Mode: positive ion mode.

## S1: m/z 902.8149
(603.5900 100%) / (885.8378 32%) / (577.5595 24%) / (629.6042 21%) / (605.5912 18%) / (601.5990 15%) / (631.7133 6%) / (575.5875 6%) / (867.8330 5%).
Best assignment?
Ion formula C57H108NO6+; adduct and structure open. Eluted at 28.1 min.

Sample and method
Species: Homo sapiens
Instrument: LTQ Orbitrap Velos
Study design: Lipidomics of human cell lines to see how Zika virus infection changes host lipids, especially sphingolipids. Huh7 cells were mock or Zika infected for 24 and 48 h, HEK293T cells expressed ZIKV NS4B versus empty vector, and Huh7 cells were treated with sphingolipid synthesis inhibitors versus vehicle.
Time: 24 h post infection
Strain: Huh7 cell line
Treatment: mock infection
Method: positive ion mode lipidomics, LC-MS/MS
Material: cultured cells (lipid extract)
Study: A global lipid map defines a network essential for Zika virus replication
Tags: lipidomics, Zika virus
Accession: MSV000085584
